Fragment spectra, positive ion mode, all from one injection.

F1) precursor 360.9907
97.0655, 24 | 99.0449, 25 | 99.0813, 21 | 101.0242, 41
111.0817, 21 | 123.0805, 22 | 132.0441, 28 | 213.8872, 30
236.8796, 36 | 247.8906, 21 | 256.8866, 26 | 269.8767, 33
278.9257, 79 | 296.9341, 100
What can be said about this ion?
Likely inorganic or metal-containing ion. A better scan would help confirm this. (p = 0.78). Elutes at 21.7 min. Energy setting: 30.

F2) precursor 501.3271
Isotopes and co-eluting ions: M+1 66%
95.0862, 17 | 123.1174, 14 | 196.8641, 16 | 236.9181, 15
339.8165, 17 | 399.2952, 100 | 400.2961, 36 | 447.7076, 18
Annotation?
No annotation. Elutes at 21.7 min. Energy setting: 30.

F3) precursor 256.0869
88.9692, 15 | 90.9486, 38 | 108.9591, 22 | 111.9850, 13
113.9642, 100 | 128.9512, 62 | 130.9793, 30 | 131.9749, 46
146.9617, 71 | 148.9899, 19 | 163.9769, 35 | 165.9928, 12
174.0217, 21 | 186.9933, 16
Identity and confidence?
Reads as iron adduct ion (FeC10H20N2O2+). (p = 0.95). Elutes at 21.7 min. Energy setting: 30.

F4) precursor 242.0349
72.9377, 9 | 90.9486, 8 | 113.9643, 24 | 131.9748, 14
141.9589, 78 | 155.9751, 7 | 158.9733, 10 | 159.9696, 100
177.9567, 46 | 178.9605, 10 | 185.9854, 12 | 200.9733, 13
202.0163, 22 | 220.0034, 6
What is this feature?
Likely inorganic or metal-containing ion. (p = 0.80). Elutes at 21.8 min. Energy setting: 30.

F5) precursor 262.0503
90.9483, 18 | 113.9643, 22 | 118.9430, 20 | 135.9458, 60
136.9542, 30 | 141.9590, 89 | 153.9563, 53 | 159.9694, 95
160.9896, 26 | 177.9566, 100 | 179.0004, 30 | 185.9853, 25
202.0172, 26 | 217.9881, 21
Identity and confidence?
Likely inorganic or metal-containing ion. (p = 0.80). Elutes at 21.8 min. Energy setting: 30.

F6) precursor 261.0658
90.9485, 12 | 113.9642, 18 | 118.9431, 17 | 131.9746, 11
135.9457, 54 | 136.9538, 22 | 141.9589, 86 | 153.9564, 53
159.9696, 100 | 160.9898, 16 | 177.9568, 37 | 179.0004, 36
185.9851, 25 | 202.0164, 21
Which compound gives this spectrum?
Reads as iron adduct ion (FeC9H19NO4+). (p = 0.83). Elutes at 21.8 min. Energy setting: 30.

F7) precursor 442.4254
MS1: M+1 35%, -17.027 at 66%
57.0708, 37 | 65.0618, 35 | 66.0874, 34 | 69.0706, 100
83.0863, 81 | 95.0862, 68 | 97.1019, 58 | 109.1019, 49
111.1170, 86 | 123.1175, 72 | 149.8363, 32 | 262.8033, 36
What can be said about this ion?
Tentative composition C27H56NO3+. (p = 0.78). Elutes at 21.8 min. Energy setting: 30.
Possible structures for C27H52O3 [M+NH4]+ (probability): 13-hydroxytridecyl (Z)-tetradec-9-enoate, CCCCC=CCCCCCCCC(=O)OCCCCCCCCCCCCCO: 0.10; other: 0.90
Annotated peaks: m/z 57.0708 C4H9+; m/z 69.0706 C5H9+; m/z 83.0863 C6H11+; m/z 95.0862 C7H11+; m/z 97.1019 C7H13+; m/z 109.1019 C8H13+; m/z 111.1170 C8H15+; m/z 123.1175 C9H15+

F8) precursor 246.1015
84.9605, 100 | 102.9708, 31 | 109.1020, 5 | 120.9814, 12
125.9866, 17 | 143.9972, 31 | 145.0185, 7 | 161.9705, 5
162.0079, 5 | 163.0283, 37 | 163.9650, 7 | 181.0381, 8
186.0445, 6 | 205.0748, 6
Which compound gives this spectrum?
Reads as calcium adduct ion (CaC9H20NO4+). (p = 0.85). Elutes at 21.8 min. Energy setting: 30.

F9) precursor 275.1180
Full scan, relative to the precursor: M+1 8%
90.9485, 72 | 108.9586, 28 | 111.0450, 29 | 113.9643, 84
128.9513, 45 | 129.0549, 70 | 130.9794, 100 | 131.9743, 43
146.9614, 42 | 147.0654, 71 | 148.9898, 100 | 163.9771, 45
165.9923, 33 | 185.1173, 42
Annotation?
Reads as iron adduct ion (FeC11H25NO3+). (p = 0.91). Elutes at 21.9 min. Energy setting: 30.

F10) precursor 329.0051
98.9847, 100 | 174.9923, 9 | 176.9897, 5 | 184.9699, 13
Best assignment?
Likely inorganic or metal-containing ion. A better scan would help confirm this. (p = 0.78). Elutes at 21.9 min. Energy setting: 30.

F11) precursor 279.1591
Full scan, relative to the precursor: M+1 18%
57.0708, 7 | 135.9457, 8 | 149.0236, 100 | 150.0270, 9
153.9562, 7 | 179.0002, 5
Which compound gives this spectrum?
Likely formula C16H22O4 ([M+H]+, ion C16H23O4+). Likely class: Benzene and substituted derivatives. A better scan would help confirm this. (p = 0.93). Elutes at 21.9 min. Energy setting: 30.
Possible structures for C16H22O4 [M+H]+ (probability): Dibutyl phthalate, CCCCOC(=O)c1ccccc1C(=O)OCCCC: 0.30; Diisobutyl phthalate, CC(C)COC(=O)c1ccccc1C(=O)OCC(C)C: 0.08; other: 0.62
Annotated peaks: m/z 57.0708 C4H9+; m/z 149.0236 C8H5O3+

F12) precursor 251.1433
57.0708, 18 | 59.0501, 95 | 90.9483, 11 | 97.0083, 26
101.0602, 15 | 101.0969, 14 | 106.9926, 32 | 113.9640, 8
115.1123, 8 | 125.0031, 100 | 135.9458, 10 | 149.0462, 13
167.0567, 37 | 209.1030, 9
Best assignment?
No confident match or formula. The spectrum may be mixed. Elutes at 21.9 min. Energy setting: 30.

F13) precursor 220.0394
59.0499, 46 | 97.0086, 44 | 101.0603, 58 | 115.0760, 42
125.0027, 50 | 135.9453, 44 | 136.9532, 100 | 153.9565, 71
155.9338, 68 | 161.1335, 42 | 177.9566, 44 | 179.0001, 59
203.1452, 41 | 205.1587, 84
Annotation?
Reads as iron adduct ion (FeC7H16O4+). A better scan would help confirm this. (p = 0.71). Elutes at 21.9 min. Energy setting: 30.

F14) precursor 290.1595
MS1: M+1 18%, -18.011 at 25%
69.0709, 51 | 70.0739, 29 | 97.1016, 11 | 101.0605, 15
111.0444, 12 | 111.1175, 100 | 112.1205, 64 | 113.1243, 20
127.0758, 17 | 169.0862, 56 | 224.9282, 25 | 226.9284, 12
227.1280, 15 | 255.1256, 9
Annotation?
Tentative composition C13H24NO6+. (p = 0.64). Elutes at 21.9 min. Energy setting: 30.
Annotated peaks: m/z 69.0709 C5H9+; m/z 97.1016 C7H13+; m/z 101.0605 C5H9O2+; m/z 111.0444 C6H7O2+; m/z 111.1175 C8H15+; m/z 127.0758 C7H11O2+; m/z 169.0862 C9H13O3+; m/z 227.1280 C12H19O4+ (CH5NO2 lost)

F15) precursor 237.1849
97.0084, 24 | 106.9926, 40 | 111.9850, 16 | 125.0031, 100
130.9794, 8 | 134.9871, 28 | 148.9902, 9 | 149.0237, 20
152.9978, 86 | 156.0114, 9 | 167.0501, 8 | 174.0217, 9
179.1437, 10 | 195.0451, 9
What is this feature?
Tentative composition C15H25O2+. This spectrum alone may not be enough to confirm it. Some main peaks are unassigned, so the spectrum may be mixed. The spectrum may be mixed. Elutes at 21.9 min. Energy setting: 30.

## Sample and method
Study organism: Reticulitermes speratus
MS platform: Q Exactive
Sample metadata: organism: Reticulitermes speratus; isolate: KF_MT552; tissue: King food
